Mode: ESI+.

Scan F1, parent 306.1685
(135.0435, 100)
(246.1486, 52) "C15H20NO2+ loss of C2H4O2"
(151.0387, 50) "C8H7O3+ loss of C9H17NO"
(306.1673, 42) "precursor"
(156.1006, 40) "C8H14NO2+ loss of C9H10O2"
(161.0596, 26) "C10H9O2+ loss of C7H15NO2"
(131.0480, 23) "C9H7O+ loss of C8H17NO3"
(189.0537, 20) "C11H9O3+ loss of C6H15NO"
(304.1532, 18)
(127.0371, 15)
(196.0948, 13) "C10H14NO3+ loss of C7H10O"
(286.1450, 12)
(260.1272, 12) "C15H18NO3+ loss of C2H6O"
(138.0911, 11) "C8H12NO+ loss of C9H12O3"
Annotation: Ion formula probably C17H24NO4+. (p = 0.85). Eluted at 3.8 min.

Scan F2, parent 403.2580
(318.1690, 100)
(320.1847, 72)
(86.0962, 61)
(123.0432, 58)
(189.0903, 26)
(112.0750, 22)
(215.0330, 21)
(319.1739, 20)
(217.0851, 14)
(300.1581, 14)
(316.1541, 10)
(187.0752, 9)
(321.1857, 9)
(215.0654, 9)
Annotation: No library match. Candidate ion formulas, none certain: C23H35N2O4+ (85% of fragment height). Top candidate: [M+H]+ of C23H34N2O4. Under C23H35N2O4+: assigned ions: 320.1847 C18H26NO4+, 318.1690 C18H24NO4+, 316.1541 C18H22NO4+, 300.1581 C18H22NO3+, 217.0851 C13H13O3+, 215.0330 C12H7O4+, 189.0903 C12H13O2+, 187.0752 C12H11O2+, 123.0432 C7H7O2+, 112.0750 C6H10NO+, 86.0962 C5H12N+. Eluted at 3.8 min.

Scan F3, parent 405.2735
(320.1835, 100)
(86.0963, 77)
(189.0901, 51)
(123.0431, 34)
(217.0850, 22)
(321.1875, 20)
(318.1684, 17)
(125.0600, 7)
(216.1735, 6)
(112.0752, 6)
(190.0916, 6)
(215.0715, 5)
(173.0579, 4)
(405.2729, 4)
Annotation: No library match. Candidate ion formulas, none certain: C23H37N2O4+ (85% of fragment height). Top candidate: [M+H]+ of C23H36N2O4. Under C23H37N2O4+: assigned ions: 320.1835 C18H26NO4+, 318.1684 C18H24NO4+, 217.0850 C13H13O3+, 216.1735 C15H22N+, 189.0901 C12H13O2+, 173.0579 C11H9O2+, 125.0600 C7H9O2+, 123.0431 C7H7O2+, 112.0752 C6H10NO+, 86.0963 C5H12N+. Eluted at 3.8 min.

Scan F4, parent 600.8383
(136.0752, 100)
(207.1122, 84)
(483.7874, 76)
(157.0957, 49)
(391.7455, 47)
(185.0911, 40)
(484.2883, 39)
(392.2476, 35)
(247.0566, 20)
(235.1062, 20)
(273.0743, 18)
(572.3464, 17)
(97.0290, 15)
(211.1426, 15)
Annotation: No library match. Formula: undetermined. Low-mass fragments fit 136.0752 C8H10NO+. Eluted at 3.9 min.

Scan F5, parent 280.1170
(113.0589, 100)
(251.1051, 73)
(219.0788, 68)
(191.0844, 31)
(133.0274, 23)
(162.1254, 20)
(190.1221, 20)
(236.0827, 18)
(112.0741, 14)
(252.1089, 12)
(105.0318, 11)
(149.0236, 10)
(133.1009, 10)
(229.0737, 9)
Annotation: Ion formula probably C14H18NO5+. Much of the strong signal is not assigned to this ion. Eluted at 4.0 min.

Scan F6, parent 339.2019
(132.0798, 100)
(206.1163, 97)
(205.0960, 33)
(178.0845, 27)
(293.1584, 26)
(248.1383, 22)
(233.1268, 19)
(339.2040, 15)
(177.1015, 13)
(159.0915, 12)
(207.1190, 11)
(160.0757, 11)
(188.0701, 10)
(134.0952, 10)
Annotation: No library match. Candidate ion formulas, none certain: C16H27N4O4+ (86% of fragment height). Mass differences fit C2H6O to 293.1584, C3H9NO2 to 248.1383. Low-mass fragments fit 134.0952 C9H12N+, 132.0798 C9H10N+. Eluted at 4.0 min.

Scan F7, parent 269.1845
(166.0854, 100) "C9H12NO2+ loss of C5H13NO"
(156.1010, 98) "C8H14NO2+ loss of C6H11NO"
(184.0963, 58) "C9H14NO3+ loss of C5H11N"
(112.0753, 50) "C6H10NO+ loss of C8H15NO2"
(110.0231, 12) "C5H4NO2+ loss of C9H21NO"
(153.0181, 9)
(133.0988, 8)
(157.1050, 8)
(185.0970, 5)
(145.0996, 5) "C11H13+ loss of C3H12N2O3"
(167.0892, 5)
(105.0698, 4) "C8H9+ loss of C6H16N2O3"
(142.0872, 4)
(147.1156, 4) "C11H15+ loss of C3H10N2O3"
Annotation: Ion formula probably C14H25N2O3+. (p = 0.57). Eluted at 4.0 min.

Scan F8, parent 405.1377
(149.0956, 100) "C10H13O+"
(177.0897, 100) "C11H13O2+"
(129.0176, 65) "C5H5O4+"
(195.1003, 51) "C11H15O3+"
(131.0848, 36) "C10H11+"
(216.1743, 34)
(139.0031, 22)
(157.0114, 21)
(323.1078, 19)
(167.1060, 18) "C10H15O2+"
(121.0994, 18)
(175.0217, 18)
(167.0705, 16)
(135.0445, 14)
Annotation: Ion formula probably C17H25O11+. (p = 0.76). Eluted at 4.0 min.

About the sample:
Source given for the study: food metagenome
MS platform: maXis
Preparation in this study: Standard ethanol extraction; C18 reversed-phase UHPLC on a Bruker maXis Impact, positive-mode LC-MS/MS.
Sample: method: C18 RP-UHPLC, positive mode, maXis Impact; extract: ethanol
Study: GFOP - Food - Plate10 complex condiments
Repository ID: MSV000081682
